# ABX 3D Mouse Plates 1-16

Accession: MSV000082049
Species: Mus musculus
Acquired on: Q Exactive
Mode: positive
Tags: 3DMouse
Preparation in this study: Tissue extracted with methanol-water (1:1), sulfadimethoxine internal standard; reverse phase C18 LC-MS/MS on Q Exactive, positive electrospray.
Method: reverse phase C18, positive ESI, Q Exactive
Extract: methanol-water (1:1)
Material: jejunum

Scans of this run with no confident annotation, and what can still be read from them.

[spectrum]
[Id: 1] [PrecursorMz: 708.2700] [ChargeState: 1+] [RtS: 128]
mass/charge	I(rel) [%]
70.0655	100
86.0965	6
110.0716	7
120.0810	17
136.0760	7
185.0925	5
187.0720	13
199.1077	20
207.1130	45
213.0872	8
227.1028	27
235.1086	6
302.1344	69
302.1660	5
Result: Fragments with one fitting formula: 136.0760 C8H10NO+, 120.0810 C8H10N+, 110.0716 C5H8N3+, 86.0965 C5H12N+, 70.0655 C4H8N+. Often a marker: 120.0810 (phenylalanine immonium), 70.0655 (proline immonium); isomers are possible. No confident formula. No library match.

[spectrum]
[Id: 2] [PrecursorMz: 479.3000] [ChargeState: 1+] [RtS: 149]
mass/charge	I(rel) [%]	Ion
70.0655	100	C4H8N+
72.0811	33	C4H10N+
84.0809	12	C5H10N+
86.0966	66	C5H12N+
110.0714	59	C5H8N3+
116.0708	11	C5H10NO2+
120.0808	23	C8H10N+
129.1022	16
136.0758	12	C8H10NO+
178.1339	21	C10H16N3+
223.1556	64	C11H19N4O+
229.1551	16	C11H21N2O3+
251.1505	47	C12H19N4O2+
263.1391	39	C14H19N2O3+
Result: Ion C23H39N6O5+, likely [M+H]+ of C23H38N6O5; structure open. A better scan would help confirm this. Confidence 0.82.

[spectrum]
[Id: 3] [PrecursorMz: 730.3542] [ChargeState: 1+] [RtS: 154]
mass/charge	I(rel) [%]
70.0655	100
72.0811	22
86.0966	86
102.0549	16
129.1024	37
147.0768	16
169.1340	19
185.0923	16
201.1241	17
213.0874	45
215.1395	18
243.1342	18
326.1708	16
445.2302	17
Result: Fragments with one fitting formula: 169.1340 C9H17N2O+, 147.0768 C5H11N2O3+, 102.0549 C4H8NO2+, 86.0966 C5H12N+, 72.0811 C4H10N+, 70.0655 C4H8N+. Often a marker: 86.0966 (leucine or isoleucine immonium), 70.0655 (proline immonium); isomers are possible. Tentative formulas, best first: C37H52N3O12+ (100% of fragment height). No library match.

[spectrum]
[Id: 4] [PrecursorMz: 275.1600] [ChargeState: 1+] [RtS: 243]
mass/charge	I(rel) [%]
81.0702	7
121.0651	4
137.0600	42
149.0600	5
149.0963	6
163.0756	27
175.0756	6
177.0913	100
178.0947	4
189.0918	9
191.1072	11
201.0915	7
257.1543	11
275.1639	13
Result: Fragments with one fitting formula: 81.0702 C6H9+. Tentative formulas, best first: C12H23N2O5+ (87% of fragment height). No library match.

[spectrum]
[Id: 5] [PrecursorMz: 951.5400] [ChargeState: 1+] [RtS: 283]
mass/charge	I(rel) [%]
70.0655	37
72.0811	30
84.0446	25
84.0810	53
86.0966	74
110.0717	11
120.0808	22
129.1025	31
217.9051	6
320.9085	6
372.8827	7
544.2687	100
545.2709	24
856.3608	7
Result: Fragments with one fitting formula: 120.0808 C8H10N+, 86.0966 C5H12N+, 84.0810 C5H10N+, 84.0446 C4H6NO+, 72.0811 C4H10N+, 70.0655 C4H8N+. Often a marker: 120.0808 (phenylalanine immonium), 86.0966 (leucine or isoleucine immonium), 84.0810 (lysine or pipecolate immonium); isomers are possible. No confident formula. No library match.

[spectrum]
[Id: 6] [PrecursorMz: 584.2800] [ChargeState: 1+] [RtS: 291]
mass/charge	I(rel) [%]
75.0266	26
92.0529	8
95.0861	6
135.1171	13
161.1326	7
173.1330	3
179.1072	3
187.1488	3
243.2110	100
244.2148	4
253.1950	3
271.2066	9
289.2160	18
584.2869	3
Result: Fragments with one fitting formula: 161.1326 C12H17+, 135.1171 C10H15+, 95.0861 C7H11+. No confident formula. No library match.

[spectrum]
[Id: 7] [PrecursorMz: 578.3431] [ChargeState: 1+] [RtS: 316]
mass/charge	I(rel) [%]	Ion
81.0755	6
86.0965	10	C5H12N+
188.0702	48	C11H10NO2+
205.0986	9
254.1240	6
260.0852	7
353.9132	7
413.2674	26
559.7752	8
570.4719	8
578.3460	100	C33H49NNaO6+ precursor
Result: [M+Na]+ of C33H49NO6; probably Phe-CA, CC(CCC(=O)NC(Cc1ccccc1)C(=O)O)C1CCC2C3C(O)CC4CC(O)CCC4(C)C3CC(O)C12C or a near isomer. Likely class: Steroids and steroid derivatives. Confidence 0.82.
Structure candidates for C33H49NO6 [M+Na]+, most likely first: Phe-CA, CC(CCC(=O)NC(Cc1ccccc1)C(=O)O)C1CCC2C3C(O)CC4CC(O)CCC4(C)C3CC(O)C12C 0.10 | not listed 0.90
